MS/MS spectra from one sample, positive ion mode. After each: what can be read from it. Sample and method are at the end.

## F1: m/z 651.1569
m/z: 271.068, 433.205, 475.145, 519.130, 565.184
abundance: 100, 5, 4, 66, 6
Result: Composition C29H31O17+; not identified further. A better scan would help confirm this. Retention 3204 s. Collision energy 35.

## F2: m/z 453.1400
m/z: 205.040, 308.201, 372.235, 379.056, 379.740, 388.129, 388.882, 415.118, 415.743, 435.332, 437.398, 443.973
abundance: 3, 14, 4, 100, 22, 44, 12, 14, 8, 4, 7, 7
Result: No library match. Formula candidates: C22H21N4O7+, score 0.20. Retention 3175 s. Collision energy 35.

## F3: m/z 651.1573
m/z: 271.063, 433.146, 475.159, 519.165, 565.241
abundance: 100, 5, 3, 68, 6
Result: Composition C29H31O17+; not identified further. A better scan would help confirm this. Retention 3303 s. Collision energy 35.

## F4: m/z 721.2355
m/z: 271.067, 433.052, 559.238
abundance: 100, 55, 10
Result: Ion formula probably C34H41O17+. A better scan would help confirm this. Estimated probability 0.71. Retention 3109 s. Collision energy 35.
Fragment ions: 271.067 = C8H15O10+

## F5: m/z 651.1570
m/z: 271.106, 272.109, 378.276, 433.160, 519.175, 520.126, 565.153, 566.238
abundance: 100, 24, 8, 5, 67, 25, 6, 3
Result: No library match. Formula candidates: C24H38NaO15P2+, score 0.26. Retention 3132 s. Collision energy 35.

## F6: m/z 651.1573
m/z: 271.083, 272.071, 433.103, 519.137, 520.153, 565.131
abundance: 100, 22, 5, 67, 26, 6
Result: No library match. Formula: undetermined. Retention 3153 s. Collision energy 35.

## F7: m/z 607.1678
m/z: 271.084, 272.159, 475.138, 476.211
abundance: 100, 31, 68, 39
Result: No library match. Formula candidates: C32H28N2NaO9+, score 0.12. Retention 3093 s. Collision energy 35.

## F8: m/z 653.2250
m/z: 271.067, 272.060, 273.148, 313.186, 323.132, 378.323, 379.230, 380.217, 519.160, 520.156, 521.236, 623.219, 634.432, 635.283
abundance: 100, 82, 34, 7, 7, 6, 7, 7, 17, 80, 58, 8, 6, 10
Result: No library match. Formula candidates: C25H42N4O12PS+, score 0.28. Retention 3138 s. Collision energy 35.

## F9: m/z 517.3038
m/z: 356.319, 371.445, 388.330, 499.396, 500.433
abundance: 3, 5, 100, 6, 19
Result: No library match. Formula candidates: C25H46N2O7P+, score 0.39. Retention 3299 s. Collision energy 35.

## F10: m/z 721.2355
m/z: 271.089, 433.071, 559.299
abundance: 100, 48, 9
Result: Ion formula probably C34H41O17+. A better scan would help confirm this. Some main peaks are unassigned, so the spectrum may be mixed. Retention 3108 s. Collision energy 35.

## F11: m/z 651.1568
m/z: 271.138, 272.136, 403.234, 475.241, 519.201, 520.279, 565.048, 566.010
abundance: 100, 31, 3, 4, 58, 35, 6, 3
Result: Composition C29H31O17+; not identified further. A better scan would help confirm this. Some main peaks are unassigned, so the spectrum may be mixed. Retention 3314 s. Collision energy 35.

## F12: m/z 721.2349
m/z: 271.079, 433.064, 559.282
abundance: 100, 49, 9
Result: Ion formula probably C34H41O17+. A better scan would help confirm this. Retention 3106 s. Collision energy 35.

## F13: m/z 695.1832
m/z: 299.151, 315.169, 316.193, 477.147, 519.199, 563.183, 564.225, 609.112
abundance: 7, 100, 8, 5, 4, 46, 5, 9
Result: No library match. Formula candidates: C39H32N2NaO7S+, score 0.12. Retention 3106 s. Collision energy 35.

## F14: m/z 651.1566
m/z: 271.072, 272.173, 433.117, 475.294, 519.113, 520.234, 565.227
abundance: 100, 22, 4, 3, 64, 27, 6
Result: Composition C29H31O17+; not identified further. A better scan would help confirm this. Some main peaks are unassigned, so the spectrum may be mixed. Retention 3202 s. Collision energy 35.

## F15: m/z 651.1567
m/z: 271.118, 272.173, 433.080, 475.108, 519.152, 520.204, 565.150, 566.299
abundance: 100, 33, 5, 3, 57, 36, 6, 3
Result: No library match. Formula: undetermined. Retention 3265 s. Collision energy 35.

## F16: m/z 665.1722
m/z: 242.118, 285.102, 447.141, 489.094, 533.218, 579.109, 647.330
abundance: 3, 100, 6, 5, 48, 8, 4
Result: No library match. Formula candidates: C22H39N2O17P2+, score 0.49; C38H28F3N2O4S+, score 0.28. Retention 3239 s. Collision energy 35.

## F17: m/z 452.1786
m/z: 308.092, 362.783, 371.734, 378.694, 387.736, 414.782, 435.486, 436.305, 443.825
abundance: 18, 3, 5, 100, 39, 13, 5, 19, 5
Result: Reads as multiply charged ion. Another ion of the same compound would help confirm this. Estimated probability 0.90. Retention 3189 s. Collision energy 35.

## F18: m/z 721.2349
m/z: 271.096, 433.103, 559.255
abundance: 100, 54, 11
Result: Ion formula probably C34H41O17+. A better scan would help confirm this. Estimated probability 0.71. Retention 3107 s. Collision energy 35.
Fragment ions: 559.255 = C30H39O10+; 271.096 = C16H15O4+

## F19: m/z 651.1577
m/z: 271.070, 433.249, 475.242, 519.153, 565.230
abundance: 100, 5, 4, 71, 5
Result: Composition C29H31O17+; not identified further. A better scan would help confirm this. Some main peaks are unassigned, so the spectrum may be mixed. Retention 3308 s. Collision energy 35.

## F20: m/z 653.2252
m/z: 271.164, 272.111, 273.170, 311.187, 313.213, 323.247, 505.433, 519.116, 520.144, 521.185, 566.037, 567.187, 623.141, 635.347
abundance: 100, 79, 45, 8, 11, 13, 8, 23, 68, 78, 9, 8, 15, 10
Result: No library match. Formula candidates: C38H34N2NaO7+, score 0.13. Mass differences fit C5H8O4 to 521.185. Retention 3079 s. Collision energy 35.

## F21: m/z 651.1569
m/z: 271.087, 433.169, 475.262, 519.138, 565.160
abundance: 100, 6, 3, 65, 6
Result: Composition C29H31O17+; not identified further. A better scan would help confirm this. Some main peaks are unassigned, so the spectrum may be mixed. Retention 3199 s. Collision energy 35.

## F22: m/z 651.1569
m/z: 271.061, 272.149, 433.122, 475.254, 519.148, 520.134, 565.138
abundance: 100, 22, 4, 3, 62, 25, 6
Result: Composition C29H31O17+; not identified further. A better scan would help confirm this. Estimated probability 0.98. Retention 3205 s. Collision energy 35.
Fragment ions: 520.134 = C28H24O10+•; 519.148 = C25H27O12+; 271.061 = C15H11O5+

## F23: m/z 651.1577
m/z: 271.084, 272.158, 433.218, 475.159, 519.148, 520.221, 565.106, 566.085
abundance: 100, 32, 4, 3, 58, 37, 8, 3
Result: Composition C29H31O17+; not identified further. A better scan would help confirm this. Retention 3309 s. Collision energy 35.

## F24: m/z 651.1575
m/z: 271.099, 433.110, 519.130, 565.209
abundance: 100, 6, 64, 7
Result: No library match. Formula candidates: C24H38NaO15P2+, score 0.54. If right, neutral C24H38O15P2, [M+Na]+. Retention 3145 s. Collision energy 35.

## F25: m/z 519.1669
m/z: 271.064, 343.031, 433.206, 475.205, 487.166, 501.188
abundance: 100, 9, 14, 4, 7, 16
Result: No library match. Formula: undetermined. Retention 3085 s. Collision energy 35.

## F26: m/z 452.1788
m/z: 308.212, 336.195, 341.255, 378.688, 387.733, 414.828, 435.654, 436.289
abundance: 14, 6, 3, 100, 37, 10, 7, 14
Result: Reads as multiply charged ion. Another ion of the same compound would help confirm this. Estimated probability 0.90. Retention 3187 s. Collision energy 35.

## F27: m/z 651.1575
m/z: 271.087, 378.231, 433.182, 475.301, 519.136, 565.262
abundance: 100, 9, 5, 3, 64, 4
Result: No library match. Formula candidates: C24H38NaO15P2+, score 0.65. If right, neutral C24H38O15P2, [M+Na]+. Retention 3121 s. Collision energy 35.

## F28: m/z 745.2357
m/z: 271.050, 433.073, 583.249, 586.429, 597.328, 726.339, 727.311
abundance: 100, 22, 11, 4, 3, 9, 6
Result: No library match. Formula candidates: C40H38N2NaO11+, score 0.16. Retention 3232 s. Collision energy 35.

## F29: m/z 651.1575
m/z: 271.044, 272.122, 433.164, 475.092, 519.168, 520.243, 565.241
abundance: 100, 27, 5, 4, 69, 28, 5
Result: Composition C29H31O17+; not identified further. A better scan would help confirm this. Retention 3311 s. Collision energy 35.

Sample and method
Listed for the study as a whole: Petroselinum crispum, blank sample
Mass spectrometer: LTQ-FT (Thermo Fisher Scientific)
Sample metadata: tissue: root; cultivar: Paramount; treatment: cultivation shelf grown; organism: Petroselinum crispum
Study: LC-MS analysis of parsley
Accession: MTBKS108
